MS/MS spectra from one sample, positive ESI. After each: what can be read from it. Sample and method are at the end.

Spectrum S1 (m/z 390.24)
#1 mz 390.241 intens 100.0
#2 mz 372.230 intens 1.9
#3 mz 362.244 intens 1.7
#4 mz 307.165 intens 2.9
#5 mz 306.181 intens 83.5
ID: Unknown. Observed at 3.7 min.

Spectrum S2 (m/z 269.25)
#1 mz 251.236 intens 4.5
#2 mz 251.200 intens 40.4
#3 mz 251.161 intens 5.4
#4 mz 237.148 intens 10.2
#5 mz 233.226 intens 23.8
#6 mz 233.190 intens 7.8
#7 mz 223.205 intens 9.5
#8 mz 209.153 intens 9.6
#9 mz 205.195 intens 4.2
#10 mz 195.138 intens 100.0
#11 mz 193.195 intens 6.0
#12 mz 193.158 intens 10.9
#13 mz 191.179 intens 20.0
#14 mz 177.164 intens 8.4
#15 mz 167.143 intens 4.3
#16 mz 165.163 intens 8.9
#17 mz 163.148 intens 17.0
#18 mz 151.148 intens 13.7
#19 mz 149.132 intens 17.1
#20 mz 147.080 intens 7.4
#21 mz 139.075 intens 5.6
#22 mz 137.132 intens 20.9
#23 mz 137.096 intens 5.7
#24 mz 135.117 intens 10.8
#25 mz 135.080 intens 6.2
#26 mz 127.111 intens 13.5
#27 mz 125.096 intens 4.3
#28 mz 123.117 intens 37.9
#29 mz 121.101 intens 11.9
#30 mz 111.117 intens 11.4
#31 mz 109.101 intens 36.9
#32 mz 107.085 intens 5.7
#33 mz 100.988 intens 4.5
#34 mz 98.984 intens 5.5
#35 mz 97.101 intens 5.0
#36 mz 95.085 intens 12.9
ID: No confident match or formula. Observed at 8.9 min.

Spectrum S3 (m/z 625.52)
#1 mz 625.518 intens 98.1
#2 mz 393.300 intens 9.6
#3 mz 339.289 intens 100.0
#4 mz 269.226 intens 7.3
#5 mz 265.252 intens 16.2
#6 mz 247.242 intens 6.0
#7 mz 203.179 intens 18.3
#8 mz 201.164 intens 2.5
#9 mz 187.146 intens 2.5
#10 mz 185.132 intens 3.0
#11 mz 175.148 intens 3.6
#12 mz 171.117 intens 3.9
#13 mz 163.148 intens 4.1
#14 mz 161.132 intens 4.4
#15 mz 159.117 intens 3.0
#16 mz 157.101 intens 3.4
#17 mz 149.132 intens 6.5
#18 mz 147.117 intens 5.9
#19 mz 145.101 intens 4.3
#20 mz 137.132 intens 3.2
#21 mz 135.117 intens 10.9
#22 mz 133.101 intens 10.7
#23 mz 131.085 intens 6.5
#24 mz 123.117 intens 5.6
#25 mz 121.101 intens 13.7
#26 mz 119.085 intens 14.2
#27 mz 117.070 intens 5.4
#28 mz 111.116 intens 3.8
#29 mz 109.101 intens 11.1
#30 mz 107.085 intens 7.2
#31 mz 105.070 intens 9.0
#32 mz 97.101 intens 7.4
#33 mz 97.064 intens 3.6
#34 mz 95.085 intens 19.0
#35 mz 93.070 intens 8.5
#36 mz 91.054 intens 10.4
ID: Small ions: 149.132 C11H17+, 147.117 C11H15+, 135.117 C10H15+, 133.101 C10H13+, 131.085 C10H11+, 123.117 C9H15+, 121.101 C9H13+, 119.085 C9H11+, 117.070 C9H9+, 109.101 C8H13+, 107.085 C8H11+, 105.070 C8H9+, 97.101 C7H13+, 95.085 C7H11+, 93.070 C7H9+, 91.054 C7H7+. Observed at 3.4 min.

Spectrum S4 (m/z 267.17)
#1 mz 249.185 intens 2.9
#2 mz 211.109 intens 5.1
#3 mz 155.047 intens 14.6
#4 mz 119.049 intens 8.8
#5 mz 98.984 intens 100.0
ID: Unassigned. Observed at 7.3 min.

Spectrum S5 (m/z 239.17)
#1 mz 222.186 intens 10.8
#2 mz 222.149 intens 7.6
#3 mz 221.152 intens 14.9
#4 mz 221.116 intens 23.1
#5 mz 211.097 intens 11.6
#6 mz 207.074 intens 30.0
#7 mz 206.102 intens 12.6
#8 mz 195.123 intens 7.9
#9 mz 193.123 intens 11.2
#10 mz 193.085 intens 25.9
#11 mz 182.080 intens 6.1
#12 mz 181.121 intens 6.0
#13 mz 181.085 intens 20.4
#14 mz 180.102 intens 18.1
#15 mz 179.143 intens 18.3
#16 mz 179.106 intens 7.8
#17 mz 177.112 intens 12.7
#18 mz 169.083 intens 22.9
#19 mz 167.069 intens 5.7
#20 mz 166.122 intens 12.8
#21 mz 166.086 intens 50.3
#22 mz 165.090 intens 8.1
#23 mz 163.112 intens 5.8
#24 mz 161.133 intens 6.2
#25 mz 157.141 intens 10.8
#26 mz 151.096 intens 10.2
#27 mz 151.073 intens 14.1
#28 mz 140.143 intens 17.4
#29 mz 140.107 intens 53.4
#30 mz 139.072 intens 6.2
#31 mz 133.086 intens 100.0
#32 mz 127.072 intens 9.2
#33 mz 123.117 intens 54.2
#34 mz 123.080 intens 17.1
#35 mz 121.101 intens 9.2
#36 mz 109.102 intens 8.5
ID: Unknown. Observed at 4.1 min.

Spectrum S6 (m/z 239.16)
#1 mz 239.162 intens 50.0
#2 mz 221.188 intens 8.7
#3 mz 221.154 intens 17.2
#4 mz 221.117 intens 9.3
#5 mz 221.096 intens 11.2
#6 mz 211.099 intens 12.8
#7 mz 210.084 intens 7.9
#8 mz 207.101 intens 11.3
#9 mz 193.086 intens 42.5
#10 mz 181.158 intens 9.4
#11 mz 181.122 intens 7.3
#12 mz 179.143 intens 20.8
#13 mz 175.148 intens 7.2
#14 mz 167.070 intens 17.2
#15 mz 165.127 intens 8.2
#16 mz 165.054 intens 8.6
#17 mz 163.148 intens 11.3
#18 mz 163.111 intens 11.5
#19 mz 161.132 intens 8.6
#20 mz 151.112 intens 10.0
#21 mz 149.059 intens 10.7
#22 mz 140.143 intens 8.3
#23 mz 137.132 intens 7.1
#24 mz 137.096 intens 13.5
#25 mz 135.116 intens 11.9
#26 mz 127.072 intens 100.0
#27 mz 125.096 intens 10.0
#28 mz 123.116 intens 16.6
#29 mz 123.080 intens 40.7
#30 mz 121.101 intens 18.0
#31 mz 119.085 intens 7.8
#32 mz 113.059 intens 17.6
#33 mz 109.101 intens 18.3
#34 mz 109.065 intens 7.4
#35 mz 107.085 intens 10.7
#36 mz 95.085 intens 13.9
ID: Not annotated. Observed at 6.4 min.

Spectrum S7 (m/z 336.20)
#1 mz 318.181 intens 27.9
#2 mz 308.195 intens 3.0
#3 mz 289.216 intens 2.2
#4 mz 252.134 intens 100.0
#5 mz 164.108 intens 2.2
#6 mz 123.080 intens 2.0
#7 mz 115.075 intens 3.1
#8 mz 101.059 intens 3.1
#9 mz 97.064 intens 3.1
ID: Unknown. Observed at 3.6 min.

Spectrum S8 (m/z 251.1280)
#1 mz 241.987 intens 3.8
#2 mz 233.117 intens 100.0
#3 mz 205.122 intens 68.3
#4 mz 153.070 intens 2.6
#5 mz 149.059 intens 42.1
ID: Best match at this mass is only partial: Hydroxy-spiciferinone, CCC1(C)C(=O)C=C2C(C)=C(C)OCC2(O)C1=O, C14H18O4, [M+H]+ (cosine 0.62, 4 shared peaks). Observed at 2.7 min.

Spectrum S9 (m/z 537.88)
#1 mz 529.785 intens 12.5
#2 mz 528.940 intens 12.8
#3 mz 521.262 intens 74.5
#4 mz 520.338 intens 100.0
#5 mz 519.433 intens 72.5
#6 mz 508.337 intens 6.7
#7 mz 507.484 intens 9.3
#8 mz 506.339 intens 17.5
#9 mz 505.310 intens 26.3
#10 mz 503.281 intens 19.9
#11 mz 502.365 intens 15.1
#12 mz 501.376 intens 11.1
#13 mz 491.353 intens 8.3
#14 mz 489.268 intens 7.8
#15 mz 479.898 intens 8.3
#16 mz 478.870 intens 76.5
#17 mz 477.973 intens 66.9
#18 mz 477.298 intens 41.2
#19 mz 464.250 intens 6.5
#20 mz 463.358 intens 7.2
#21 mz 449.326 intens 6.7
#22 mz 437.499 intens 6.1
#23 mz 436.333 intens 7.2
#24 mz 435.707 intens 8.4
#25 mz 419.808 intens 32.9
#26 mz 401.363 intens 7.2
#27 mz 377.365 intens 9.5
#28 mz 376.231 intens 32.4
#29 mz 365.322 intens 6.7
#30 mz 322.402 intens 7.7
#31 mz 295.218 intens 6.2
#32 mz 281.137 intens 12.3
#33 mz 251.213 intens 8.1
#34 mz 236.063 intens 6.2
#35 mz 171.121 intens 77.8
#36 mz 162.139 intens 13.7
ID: Likely inorganic or metal-containing ion. A better scan would help confirm this. Confidence 0.78. Observed at 3.7 min.

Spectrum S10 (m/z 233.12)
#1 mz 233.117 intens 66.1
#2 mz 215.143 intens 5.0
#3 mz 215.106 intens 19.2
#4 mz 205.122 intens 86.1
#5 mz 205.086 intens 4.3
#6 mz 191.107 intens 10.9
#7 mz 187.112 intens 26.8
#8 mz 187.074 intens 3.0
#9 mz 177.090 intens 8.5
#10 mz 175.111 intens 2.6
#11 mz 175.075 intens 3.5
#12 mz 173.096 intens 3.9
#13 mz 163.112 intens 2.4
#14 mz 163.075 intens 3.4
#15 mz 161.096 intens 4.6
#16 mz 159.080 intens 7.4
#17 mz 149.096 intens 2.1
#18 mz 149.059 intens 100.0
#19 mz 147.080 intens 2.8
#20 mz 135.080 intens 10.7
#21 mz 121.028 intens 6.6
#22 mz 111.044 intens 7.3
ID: Not annotated. Observed at 4.1 min.

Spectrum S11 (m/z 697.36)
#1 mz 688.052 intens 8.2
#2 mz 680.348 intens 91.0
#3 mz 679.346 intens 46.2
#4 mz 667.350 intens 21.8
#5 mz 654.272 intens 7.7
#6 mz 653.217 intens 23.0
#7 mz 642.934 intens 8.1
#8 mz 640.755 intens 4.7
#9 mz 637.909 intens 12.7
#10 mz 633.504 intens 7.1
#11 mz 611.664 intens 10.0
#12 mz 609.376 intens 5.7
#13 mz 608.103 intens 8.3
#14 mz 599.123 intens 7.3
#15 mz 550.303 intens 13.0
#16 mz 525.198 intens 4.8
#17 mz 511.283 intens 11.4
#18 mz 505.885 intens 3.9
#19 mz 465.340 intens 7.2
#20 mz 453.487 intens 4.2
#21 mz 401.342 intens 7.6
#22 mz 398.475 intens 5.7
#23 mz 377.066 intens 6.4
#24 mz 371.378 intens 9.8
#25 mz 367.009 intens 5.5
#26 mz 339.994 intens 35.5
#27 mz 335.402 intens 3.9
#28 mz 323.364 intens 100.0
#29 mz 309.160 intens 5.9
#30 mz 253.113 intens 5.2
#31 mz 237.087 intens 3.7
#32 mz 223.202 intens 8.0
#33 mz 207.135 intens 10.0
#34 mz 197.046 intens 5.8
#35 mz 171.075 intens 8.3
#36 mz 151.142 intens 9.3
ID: Small ions: 171.075 C7H11N2O3+. Observed at 2.2 min.

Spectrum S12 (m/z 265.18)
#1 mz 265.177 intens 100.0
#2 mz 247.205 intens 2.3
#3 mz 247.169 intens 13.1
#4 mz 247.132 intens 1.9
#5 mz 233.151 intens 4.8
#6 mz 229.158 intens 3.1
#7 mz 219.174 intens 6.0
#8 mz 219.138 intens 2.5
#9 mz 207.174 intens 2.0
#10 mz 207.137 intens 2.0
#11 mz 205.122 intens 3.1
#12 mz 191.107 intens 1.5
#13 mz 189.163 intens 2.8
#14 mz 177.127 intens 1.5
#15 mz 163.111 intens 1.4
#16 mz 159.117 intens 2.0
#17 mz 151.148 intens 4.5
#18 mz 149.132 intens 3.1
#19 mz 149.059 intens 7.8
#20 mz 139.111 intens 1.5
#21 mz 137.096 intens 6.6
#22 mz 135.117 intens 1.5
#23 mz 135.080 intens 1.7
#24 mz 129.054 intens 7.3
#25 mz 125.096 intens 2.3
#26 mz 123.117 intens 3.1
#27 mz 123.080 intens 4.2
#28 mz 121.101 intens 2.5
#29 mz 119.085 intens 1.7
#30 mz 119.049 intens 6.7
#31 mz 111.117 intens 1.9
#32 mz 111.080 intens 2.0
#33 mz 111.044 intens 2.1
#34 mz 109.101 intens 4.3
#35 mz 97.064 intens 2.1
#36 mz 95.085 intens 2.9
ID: Small ions: 163.111 C11H15O+, 159.117 C12H15+, 151.148 C11H19+, 149.132 C11H17+, 139.111 C9H15O+, 137.096 C9H13O+, 135.117 C10H15+, 135.080 C9H11O+, 129.054 C6H9O3+, 125.096 C8H13O+, 123.117 C9H15+, 123.080 C8H11O+, 121.101 C9H13+, 119.085 C9H11+, 111.117 C8H15+, 111.080 C7H11O+, 111.044 C6H7O2+, 109.101 C8H13+, 95.085 C7H11+. Observed at 6.7 min.

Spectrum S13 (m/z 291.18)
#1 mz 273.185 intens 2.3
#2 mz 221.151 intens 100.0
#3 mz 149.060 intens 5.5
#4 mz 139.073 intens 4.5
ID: No confident match or formula. Observed at 5.5 min.

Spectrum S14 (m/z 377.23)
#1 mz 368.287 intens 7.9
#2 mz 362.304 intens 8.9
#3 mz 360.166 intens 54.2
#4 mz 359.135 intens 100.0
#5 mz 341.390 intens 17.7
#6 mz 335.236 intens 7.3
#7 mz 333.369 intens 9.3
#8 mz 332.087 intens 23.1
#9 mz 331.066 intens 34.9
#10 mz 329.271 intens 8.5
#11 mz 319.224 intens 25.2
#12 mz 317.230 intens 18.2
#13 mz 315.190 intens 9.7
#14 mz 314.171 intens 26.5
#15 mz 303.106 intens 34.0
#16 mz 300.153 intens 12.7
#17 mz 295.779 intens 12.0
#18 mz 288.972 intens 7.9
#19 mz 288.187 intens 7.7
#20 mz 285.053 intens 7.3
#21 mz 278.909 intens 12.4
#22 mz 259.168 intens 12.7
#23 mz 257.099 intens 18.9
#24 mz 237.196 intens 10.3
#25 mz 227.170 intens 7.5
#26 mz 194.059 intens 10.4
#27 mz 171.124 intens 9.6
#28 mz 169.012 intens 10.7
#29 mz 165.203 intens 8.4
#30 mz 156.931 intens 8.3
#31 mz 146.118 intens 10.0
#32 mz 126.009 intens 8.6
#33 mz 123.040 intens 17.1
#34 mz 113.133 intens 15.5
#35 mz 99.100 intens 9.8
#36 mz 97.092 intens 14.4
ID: Small ions: 146.118 C7H16NO2+, 113.133 C8H17+. Observed at 2.6 min.

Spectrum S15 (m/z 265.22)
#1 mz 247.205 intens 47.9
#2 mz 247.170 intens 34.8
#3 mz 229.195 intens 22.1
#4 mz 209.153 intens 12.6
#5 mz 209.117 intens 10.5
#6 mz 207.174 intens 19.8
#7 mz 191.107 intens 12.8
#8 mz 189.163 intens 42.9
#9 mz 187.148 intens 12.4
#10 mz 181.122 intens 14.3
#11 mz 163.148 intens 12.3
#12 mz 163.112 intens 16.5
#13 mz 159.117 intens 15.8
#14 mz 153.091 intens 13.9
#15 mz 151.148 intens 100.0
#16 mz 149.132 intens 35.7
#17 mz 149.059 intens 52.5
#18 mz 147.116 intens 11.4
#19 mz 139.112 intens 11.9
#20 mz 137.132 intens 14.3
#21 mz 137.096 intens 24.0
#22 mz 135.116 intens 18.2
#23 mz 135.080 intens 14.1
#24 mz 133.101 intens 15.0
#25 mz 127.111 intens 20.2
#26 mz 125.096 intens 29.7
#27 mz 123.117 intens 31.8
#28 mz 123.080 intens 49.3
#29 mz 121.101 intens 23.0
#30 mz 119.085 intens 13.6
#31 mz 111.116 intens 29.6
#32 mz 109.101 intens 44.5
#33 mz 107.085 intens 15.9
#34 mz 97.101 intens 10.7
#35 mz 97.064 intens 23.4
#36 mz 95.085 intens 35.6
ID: Unassigned. Observed at 8.8 min.

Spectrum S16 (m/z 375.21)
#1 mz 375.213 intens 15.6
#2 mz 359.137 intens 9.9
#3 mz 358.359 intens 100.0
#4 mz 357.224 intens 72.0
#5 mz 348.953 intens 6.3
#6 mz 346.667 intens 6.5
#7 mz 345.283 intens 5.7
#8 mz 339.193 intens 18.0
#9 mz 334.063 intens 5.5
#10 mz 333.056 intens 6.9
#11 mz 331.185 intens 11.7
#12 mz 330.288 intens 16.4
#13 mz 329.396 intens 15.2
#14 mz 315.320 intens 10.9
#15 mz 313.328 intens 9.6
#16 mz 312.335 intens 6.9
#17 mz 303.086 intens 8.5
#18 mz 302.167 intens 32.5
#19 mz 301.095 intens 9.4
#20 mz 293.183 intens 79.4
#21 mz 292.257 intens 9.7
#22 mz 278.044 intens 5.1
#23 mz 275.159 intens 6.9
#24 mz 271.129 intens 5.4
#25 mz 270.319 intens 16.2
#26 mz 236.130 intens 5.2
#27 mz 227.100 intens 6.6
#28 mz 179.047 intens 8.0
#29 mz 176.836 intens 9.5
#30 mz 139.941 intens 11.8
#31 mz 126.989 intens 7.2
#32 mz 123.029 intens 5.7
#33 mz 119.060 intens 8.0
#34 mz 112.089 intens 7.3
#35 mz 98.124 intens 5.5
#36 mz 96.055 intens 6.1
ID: Small ions: 119.060 C7H7N2+, 96.055 C4H6N3+. Observed at 0.5 min.

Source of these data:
Organism: Homo sapiens
Mass spectrometer: LTQ Orbitrap Velos
Sample: time: 24 h; method: lipidomics, positive mode, HSS T3 column, LTQ Orbitrap Velos; extract: MPLEx chloroform phase (lipids); material: primary human microvascular endothelial cells; treatment: mock infection
Study: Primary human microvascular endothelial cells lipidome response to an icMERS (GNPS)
